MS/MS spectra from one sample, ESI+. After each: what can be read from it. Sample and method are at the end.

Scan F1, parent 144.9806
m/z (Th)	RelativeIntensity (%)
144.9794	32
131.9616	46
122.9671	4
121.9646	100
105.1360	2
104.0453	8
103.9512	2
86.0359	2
Likely inorganic or metal-containing ion. Confidence 0.80. RT 9.7 min.

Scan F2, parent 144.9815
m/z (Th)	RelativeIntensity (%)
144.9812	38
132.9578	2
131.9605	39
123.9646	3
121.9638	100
Likely inorganic or metal-containing ion. Confidence 0.80. RT 9.8 min.

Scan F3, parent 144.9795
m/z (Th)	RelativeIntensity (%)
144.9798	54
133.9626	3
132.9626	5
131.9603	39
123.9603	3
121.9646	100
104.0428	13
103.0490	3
Likely inorganic or metal-containing ion. Confidence 0.80. RT 9.8 min.

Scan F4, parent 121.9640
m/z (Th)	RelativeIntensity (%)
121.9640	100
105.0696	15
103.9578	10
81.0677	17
Likely inorganic or metal-containing ion. This scan alone may not settle the call. Confidence 0.70. RT 9.8 min.

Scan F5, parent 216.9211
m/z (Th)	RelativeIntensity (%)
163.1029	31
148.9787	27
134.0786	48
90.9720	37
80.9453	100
Probably not a sample metabolite as such: salt cluster ion, C2H2O4ClNa4+. This scan alone may not settle the call. Confidence 0.92. RT 9.9 min.

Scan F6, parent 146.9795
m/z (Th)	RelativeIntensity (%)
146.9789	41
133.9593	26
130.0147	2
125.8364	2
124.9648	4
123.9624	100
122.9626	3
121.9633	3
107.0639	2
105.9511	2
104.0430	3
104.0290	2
Likely inorganic or metal-containing ion. Confidence 0.80. RT 10.0 min.

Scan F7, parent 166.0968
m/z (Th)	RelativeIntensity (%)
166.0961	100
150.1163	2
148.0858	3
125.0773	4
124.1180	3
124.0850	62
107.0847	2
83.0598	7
Best ion formula, uncertain: C8H12N3O+. This scan alone may not settle the call. RT 10.1 min.

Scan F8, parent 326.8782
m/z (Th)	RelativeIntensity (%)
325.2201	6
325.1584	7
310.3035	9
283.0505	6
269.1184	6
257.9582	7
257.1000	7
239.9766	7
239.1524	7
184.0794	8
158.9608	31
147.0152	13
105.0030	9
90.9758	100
Probably not a sample metabolite as such: salt cluster ion, C2H4O4Cl2F3Na3K+. This scan alone may not settle the call. Confidence 0.95. RT 10.1 min.

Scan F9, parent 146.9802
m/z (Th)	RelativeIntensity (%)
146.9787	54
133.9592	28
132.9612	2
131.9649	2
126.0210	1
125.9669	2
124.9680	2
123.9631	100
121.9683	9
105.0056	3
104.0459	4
Likely inorganic or metal-containing ion. Confidence 0.80. RT 10.2 min.

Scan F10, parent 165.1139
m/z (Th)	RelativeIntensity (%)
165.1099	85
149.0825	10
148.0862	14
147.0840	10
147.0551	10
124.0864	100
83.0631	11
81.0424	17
Neutral losses: NH3 to 148.0862. Formula candidates: C8H13N4+, score 0.89. Under C8H13N4+: assigned ions: 149.0825 C7H9N4+, 148.0862 C8H10N3+, 124.0864 C6H10N3+. RT 10.2 min.

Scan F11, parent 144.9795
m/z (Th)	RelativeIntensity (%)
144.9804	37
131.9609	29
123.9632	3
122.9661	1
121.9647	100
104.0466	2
Likely inorganic or metal-containing ion. This scan alone may not settle the call. Confidence 0.59. RT 10.3 min.

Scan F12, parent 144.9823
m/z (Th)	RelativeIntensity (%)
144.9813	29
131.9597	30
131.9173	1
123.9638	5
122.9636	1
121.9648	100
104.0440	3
Likely inorganic or metal-containing ion. Confidence 0.80. RT 10.3 min.

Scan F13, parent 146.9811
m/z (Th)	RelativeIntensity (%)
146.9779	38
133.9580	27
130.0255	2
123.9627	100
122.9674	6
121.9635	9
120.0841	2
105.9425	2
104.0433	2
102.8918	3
Likely inorganic or metal-containing ion. Confidence 0.80. RT 10.3 min.

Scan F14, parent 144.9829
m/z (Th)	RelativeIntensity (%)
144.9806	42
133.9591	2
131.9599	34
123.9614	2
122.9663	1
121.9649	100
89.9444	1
Likely inorganic or metal-containing ion. Confidence 0.80. RT 10.3 min.

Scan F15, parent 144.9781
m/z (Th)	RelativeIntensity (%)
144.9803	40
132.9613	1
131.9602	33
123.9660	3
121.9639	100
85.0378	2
Likely inorganic or metal-containing ion. This scan alone may not settle the call. Confidence 0.72. RT 10.4 min.

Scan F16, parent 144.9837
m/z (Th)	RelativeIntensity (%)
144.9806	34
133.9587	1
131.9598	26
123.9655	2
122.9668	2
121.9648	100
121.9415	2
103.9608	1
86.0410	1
Best ion formula, uncertain: C5H2N2NaS+. This scan alone may not settle the call. Some main peaks are unassigned, so the spectrum may be mixed. RT 10.4 min.

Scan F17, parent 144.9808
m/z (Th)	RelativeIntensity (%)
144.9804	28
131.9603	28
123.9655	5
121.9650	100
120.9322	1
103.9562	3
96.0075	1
Likely inorganic or metal-containing ion. Confidence 0.80. RT 10.4 min.

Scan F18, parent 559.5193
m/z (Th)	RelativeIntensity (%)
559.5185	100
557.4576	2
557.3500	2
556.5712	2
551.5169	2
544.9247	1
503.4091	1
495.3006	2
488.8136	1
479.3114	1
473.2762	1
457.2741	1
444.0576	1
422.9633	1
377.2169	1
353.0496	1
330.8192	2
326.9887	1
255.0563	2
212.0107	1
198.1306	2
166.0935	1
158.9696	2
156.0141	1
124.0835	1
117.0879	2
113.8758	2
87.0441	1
Best ion formula, uncertain: C34H68N2NaO2+. Another ion of the same compound would help confirm this. RT 10.5 min.

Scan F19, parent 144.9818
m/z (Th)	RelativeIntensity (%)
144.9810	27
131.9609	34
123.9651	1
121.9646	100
Likely inorganic or metal-containing ion. Confidence 0.80. RT 10.5 min.

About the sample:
Organism or sample type: Homo sapiens
Mass spectrometer: maXis
Study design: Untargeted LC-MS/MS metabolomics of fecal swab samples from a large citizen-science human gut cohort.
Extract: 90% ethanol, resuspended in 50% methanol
Clinical group: unhealthy (not otherwise specified)
Material: feces
Study: AmericanGut3K dataset
MassIVE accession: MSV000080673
